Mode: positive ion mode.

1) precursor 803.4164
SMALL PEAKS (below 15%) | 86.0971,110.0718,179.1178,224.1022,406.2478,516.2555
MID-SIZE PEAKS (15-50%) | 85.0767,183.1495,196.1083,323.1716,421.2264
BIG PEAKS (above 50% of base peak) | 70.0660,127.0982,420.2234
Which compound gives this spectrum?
Fragments with one fitting formula: 127.0982 C5H11N4+, 110.0718 C5H8N3+, 86.0971 C5H12N+, 85.0767 C4H9N2+, 70.0660 C4H8N+. Commonly read as 70.0660 (proline immonium), though other structures fit. tR 629 s.

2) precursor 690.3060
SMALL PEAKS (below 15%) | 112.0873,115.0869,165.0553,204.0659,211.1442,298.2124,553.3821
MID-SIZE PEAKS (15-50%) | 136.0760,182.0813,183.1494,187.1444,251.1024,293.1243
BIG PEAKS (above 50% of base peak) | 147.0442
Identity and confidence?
Fragments with one fitting formula: 115.0869 C5H11N2O+, 112.0873 C5H10N3+. tR 628 s.

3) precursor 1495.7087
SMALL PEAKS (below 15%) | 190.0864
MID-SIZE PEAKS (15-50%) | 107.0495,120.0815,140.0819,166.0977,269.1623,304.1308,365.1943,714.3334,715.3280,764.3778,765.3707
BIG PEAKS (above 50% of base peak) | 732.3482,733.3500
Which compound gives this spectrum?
Fragments with one fitting formula: 166.0977 C8H12N3O+, 140.0819 C6H10N3O+, 120.0815 C8H10N+, 107.0495 C7H7O+. Commonly read as 120.0815 (phenylalanine immonium), though other structures fit. tR 617 s.

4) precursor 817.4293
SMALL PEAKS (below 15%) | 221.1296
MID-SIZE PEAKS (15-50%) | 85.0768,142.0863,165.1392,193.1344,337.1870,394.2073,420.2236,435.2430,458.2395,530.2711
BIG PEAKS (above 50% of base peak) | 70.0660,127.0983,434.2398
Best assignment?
Fragments with one fitting formula: 165.1392 C10H17N2+, 127.0983 C5H11N4+, 85.0768 C4H9N2+, 70.0660 C4H8N+. Commonly read as 70.0660 (proline immonium), though other structures fit. tR 615 s.

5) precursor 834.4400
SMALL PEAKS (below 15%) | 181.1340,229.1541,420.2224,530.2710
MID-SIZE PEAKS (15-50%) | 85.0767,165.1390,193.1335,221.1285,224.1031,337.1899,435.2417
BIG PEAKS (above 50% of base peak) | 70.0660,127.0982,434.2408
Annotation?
Fragments with one fitting formula: 165.1390 C10H17N2+, 127.0982 C5H11N4+, 85.0767 C4H9N2+, 70.0660 C4H8N+. Commonly read as 70.0660 (proline immonium), though other structures fit. tR 617 s.

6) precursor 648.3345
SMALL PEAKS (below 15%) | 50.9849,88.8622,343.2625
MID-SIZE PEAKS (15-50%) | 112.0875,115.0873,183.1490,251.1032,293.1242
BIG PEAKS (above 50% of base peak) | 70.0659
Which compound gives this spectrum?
Fragments with one fitting formula: 115.0873 C5H11N2O+, 112.0875 C5H10N3+, 70.0659 C4H8N+. Commonly read as 70.0659 (proline immonium), though other structures fit. tR 626 s.

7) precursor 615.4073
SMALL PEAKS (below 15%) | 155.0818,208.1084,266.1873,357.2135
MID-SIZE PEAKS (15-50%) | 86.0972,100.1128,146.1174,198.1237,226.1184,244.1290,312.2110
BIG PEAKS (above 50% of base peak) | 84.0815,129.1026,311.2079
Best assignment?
Fragments with one fitting formula: 129.1026 C6H13N2O+, 100.1128 C6H14N+, 86.0972 C5H12N+, 84.0815 C5H10N+. Commonly read as 86.0972 (leucine or isoleucine immonium), 84.0815 (lysine or pipecolate immonium), though other structures fit. tR 645 s.

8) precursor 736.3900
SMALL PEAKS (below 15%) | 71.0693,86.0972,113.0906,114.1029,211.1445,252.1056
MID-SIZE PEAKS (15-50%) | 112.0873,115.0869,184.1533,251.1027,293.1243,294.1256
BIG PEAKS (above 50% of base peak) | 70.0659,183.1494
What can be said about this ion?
Fragments with one fitting formula: 115.0869 C5H11N2O+, 114.1029 C5H12N3+, 112.0873 C5H10N3+, 86.0972 C5H12N+, 70.0659 C4H8N+. Commonly read as 70.0659 (proline immonium), though other structures fit. tR 636 s.

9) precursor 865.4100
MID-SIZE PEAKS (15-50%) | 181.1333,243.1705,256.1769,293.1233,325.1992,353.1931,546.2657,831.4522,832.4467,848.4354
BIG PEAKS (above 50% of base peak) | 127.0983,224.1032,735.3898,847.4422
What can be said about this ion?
Fragments with one fitting formula: 127.0983 C5H11N4+. tR 645 s.

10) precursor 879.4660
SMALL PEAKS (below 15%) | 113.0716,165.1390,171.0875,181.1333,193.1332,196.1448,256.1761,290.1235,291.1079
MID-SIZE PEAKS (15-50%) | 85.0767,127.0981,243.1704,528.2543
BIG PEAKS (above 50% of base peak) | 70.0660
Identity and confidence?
Fragments with one fitting formula: 165.1390 C10H17N2+, 127.0981 C5H11N4+, 113.0716 C5H9N2O+, 85.0767 C4H9N2+, 70.0660 C4H8N+. Commonly read as 70.0660 (proline immonium), though other structures fit. tR 611 s.

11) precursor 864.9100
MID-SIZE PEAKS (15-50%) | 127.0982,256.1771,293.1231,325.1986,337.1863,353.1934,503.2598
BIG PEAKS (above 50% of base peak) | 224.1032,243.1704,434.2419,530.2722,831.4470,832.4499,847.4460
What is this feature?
Fragments with one fitting formula: 127.0982 C5H11N4+. tR 643 s.

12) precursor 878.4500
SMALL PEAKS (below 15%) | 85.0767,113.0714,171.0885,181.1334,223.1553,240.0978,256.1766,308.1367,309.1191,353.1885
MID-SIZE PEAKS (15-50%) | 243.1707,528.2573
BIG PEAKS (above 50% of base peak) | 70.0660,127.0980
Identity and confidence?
Fragments with one fitting formula: 127.0980 C5H11N4+, 113.0714 C5H9N2O+, 85.0767 C4H9N2+, 70.0660 C4H8N+. Commonly read as 70.0660 (proline immonium), though other structures fit. tR 614 s.

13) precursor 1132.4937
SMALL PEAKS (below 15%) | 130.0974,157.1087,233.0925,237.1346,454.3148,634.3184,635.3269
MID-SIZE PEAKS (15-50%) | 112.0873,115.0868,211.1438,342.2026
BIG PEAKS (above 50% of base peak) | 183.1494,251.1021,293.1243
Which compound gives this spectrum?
Fragments with one fitting formula: 157.1087 C6H13N4O+, 130.0974 C5H12N3O+, 115.0868 C5H11N2O+, 112.0873 C5H10N3+. tR 604 s.

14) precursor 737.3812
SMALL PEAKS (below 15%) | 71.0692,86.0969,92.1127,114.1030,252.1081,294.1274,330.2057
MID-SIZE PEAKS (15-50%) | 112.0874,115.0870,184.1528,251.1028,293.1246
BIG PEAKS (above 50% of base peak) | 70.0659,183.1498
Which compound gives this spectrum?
Fragments with one fitting formula: 115.0870 C5H11N2O+, 114.1030 C5H12N3+, 112.0874 C5H10N3+, 86.0969 C5H12N+, 70.0659 C4H8N+. Commonly read as 70.0659 (proline immonium), though other structures fit. tR 633 s.

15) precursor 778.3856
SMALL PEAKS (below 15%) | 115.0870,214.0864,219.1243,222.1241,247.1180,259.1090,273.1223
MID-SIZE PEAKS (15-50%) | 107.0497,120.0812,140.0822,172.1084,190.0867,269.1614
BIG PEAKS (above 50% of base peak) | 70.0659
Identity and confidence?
Fragments with one fitting formula: 172.1084 C7H14N3O2+, 140.0822 C6H10N3O+, 120.0812 C8H10N+, 115.0870 C5H11N2O+, 107.0497 C7H7O+, 70.0659 C4H8N+. Commonly read as 120.0812 (phenylalanine immonium), 70.0659 (proline immonium), though other structures fit. tR 612 s.

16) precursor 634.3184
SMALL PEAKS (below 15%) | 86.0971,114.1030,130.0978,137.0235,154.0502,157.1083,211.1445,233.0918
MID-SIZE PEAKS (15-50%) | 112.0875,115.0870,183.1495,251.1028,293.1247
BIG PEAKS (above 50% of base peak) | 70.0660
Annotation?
Likely formula C29H43N7O9 ([M+H]+, ion C29H44N7O9+). Class: Carboxylic acids and derivatives. Confidence 0.85. tR 621 s.
Peak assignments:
  70.0660 = C4H8N+
  86.0971 = C5H12N+
  112.0875 = C5H10N3+
  114.1030 = C5H12N3+
  115.0870 = C5H11N2O+
  130.0978 = C5H12N3O+
  137.0235 = C7H5O3+
  154.0502 = C7H8NO3+
  157.1083 = C6H13N4O+
  183.1495 = C10H19N2O+
  211.1445 = C11H19N2O2+
  251.1028 = C12H15N2O4+

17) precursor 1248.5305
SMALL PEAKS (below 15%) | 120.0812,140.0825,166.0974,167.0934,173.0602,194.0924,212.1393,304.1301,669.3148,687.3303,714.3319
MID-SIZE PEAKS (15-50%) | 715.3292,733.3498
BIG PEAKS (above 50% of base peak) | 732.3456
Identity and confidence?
Fragments with one fitting formula: 167.0934 C7H11N4O+, 166.0974 C8H12N3O+, 140.0825 C6H10N3O+, 120.0812 C8H10N+. tR 606 s.

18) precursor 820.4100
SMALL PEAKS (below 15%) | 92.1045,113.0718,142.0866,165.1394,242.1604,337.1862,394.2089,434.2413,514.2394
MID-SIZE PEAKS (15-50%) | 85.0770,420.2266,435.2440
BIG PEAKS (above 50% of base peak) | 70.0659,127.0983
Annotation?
Fragments with one fitting formula: 165.1394 C10H17N2+, 142.0866 C7H12NO2+, 127.0983 C5H11N4+, 113.0718 C5H9N2O+, 85.0770 C4H9N2+, 70.0659 C4H8N+. Commonly read as 70.0659 (proline immonium), though other structures fit. tR 619 s.

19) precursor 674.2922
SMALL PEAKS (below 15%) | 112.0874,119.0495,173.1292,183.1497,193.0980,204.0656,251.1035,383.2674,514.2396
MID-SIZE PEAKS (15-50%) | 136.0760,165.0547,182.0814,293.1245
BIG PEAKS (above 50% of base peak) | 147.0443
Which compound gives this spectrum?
Fragments with one fitting formula: 173.1292 C8H17N2O2+, 136.0760 C8H10NO+, 112.0874 C5H10N3+. Commonly read as 136.0760 (tyrosine immonium), though other structures fit. tR 625 s.

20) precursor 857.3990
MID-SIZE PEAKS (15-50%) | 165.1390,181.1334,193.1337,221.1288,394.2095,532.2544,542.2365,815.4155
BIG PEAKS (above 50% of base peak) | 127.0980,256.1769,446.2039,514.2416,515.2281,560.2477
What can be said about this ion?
Fragments with one fitting formula: 165.1390 C10H17N2+, 127.0980 C5H11N4+. tR 630 s.

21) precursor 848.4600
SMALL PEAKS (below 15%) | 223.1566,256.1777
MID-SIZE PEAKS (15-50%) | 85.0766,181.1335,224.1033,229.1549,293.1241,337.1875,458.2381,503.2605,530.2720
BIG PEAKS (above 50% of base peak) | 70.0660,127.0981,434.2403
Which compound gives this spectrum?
Fragments with one fitting formula: 127.0981 C5H11N4+, 85.0766 C4H9N2+, 70.0660 C4H8N+. Commonly read as 70.0660 (proline immonium), though other structures fit. tR 631 s.

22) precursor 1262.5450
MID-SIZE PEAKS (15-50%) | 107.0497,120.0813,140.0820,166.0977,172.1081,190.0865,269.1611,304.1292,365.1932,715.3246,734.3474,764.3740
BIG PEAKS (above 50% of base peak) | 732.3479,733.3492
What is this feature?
Fragments with one fitting formula: 172.1081 C7H14N3O2+, 166.0977 C8H12N3O+, 140.0820 C6H10N3O+, 120.0813 C8H10N+, 107.0497 C7H7O+. Commonly read as 120.0813 (phenylalanine immonium), though other structures fit. tR 613 s.

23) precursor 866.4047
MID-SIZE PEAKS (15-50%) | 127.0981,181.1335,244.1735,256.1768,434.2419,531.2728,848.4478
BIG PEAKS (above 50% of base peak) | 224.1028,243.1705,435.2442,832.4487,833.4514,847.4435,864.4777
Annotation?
Fragments with one fitting formula: 127.0981 C5H11N4+. tR 622 s.

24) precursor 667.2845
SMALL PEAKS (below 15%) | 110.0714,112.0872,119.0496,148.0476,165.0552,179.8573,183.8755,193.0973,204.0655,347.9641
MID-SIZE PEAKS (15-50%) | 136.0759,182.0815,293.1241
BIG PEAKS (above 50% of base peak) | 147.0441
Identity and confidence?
Fragments with one fitting formula: 112.0872 C5H10N3+, 110.0714 C5H8N3+. tR 636 s.

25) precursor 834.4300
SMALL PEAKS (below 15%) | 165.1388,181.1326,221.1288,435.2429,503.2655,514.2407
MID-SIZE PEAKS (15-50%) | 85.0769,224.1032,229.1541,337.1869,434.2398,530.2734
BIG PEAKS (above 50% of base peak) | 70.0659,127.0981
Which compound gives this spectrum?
Fragments with one fitting formula: 165.1388 C10H17N2+, 127.0981 C5H11N4+, 85.0769 C4H9N2+, 70.0659 C4H8N+. Commonly read as 70.0659 (proline immonium), though other structures fit. tR 623 s.

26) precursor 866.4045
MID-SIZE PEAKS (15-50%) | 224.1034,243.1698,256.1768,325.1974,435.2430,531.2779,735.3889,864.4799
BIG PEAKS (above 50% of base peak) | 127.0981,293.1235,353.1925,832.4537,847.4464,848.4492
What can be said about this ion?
Fragments with one fitting formula: 127.0981 C5H11N4+. tR 643 s.

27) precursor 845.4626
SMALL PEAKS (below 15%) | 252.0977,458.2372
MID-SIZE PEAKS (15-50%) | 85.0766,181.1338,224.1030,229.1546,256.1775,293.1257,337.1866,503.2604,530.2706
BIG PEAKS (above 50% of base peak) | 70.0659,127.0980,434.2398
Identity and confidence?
Fragments with one fitting formula: 127.0980 C5H11N4+, 85.0766 C4H9N2+, 70.0659 C4H8N+. Commonly read as 70.0659 (proline immonium), though other structures fit. tR 640 s.

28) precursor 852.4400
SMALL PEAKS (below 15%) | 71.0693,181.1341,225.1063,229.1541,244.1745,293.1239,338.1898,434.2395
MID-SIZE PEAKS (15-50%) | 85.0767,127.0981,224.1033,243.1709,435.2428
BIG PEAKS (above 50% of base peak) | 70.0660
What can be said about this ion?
Fragments with one fitting formula: 127.0981 C5H11N4+, 85.0767 C4H9N2+, 70.0660 C4H8N+. Commonly read as 70.0660 (proline immonium), though other structures fit. tR 621 s.

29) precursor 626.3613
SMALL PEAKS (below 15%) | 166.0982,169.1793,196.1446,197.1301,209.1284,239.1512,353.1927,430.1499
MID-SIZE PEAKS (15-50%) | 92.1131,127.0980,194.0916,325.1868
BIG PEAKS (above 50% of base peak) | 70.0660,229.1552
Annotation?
Fragments with one fitting formula: 166.0982 C8H12N3O+, 127.0980 C5H11N4+, 70.0660 C4H8N+. Commonly read as 70.0660 (proline immonium), though other structures fit. tR 604 s.

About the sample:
Sample origin: Theonella swinhoei
Instrument: Q Exactive
Preparation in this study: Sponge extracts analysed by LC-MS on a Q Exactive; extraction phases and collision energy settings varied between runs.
Title: Theonella swinhoei (white chemotype)
